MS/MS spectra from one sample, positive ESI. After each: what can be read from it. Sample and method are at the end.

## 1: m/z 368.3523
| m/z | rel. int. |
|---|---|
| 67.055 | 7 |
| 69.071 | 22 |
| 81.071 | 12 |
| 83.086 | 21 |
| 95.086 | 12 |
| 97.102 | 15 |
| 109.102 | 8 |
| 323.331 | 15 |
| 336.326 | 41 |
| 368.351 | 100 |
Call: Losses from the precursor: CH3NO to 323.331. By mass alone: 109.102 C8H13+, 97.102 C7H13+, 95.086 C7H11+, 83.086 C6H11+, 81.071 C6H9+, 69.071 C5H9+, 67.055 C5H7+. RT 379 s.

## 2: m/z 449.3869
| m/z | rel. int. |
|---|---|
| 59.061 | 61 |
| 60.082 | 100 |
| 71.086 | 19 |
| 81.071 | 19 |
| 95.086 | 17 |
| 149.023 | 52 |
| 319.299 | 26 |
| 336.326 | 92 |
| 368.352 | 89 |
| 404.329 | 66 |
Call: By mass alone: 149.023 C8H5O3+, 95.086 C7H11+, 81.071 C6H9+, 71.086 C5H11+. RT 379 s.

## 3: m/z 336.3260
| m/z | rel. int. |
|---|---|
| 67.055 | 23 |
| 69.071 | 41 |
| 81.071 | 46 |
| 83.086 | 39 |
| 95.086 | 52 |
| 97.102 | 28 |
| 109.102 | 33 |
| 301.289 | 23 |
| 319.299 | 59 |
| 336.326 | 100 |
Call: Ion formula C22H42NO+; adduct and structure open. Confidence 0.99. RT 379 s.
Annotated peaks: 67.055: C5H7+; 69.071: C5H9+; 81.071: C6H9+; 83.086: C6H11+; 95.086: C7H11+; 97.102: C7H13+; 109.102: C8H13+; 336.326: C22H42NO+ (precursor)

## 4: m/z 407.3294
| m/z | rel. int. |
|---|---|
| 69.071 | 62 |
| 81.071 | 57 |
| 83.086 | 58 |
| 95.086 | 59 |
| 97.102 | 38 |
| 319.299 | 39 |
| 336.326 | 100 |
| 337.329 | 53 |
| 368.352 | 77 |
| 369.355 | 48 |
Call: By mass alone: 97.102 C7H13+, 95.086 C7H11+, 83.086 C6H11+, 81.071 C6H9+, 69.071 C5H9+. RT 378 s.

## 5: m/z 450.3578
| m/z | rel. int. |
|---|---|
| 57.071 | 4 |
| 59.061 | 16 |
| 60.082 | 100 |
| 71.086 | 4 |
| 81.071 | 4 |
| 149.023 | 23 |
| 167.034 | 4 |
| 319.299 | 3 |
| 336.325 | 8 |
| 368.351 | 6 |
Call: Tentative composition C27H48NO4+. Confidence 0.60. RT 378 s.
Annotated peaks: 60.082: C3H10N+; 71.086: C5H11+; 149.023: C8H5O3+; 167.034: C8H7O4+

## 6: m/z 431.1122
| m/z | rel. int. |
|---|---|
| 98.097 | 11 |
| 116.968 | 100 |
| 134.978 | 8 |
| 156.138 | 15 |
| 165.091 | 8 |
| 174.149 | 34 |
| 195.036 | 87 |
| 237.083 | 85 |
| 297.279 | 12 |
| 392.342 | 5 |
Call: By mass alone: 174.149 C9H20NO2+, 98.097 C6H12N+. RT 377 s.

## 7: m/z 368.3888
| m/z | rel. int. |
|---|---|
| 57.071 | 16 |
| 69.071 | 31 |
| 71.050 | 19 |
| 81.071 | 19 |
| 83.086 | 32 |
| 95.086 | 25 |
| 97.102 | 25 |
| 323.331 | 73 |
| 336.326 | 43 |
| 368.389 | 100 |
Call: Ion formula C24H50NO+; adduct and structure open. Confidence 0.92. RT 377 s.
Annotated peaks: 57.071: C4H9+; 69.071: C5H9+; 71.050: C4H7O+; 81.071: C6H9+; 83.086: C6H11+; 95.086: C7H11+; 97.102: C7H13+; 368.389: C24H50NO+ (precursor)

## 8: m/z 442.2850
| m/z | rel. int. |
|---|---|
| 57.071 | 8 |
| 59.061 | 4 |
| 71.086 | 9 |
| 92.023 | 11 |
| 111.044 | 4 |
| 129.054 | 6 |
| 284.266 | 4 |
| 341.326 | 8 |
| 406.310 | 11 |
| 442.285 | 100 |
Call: Losses from the precursor: HCl to 406.310. By mass alone: 111.044 C6H7O2+, 71.086 C5H11+. RT 379 s.

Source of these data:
Organism or sample type: Homo sapiens
Mass spectrometer: Q-Exactive MS
Study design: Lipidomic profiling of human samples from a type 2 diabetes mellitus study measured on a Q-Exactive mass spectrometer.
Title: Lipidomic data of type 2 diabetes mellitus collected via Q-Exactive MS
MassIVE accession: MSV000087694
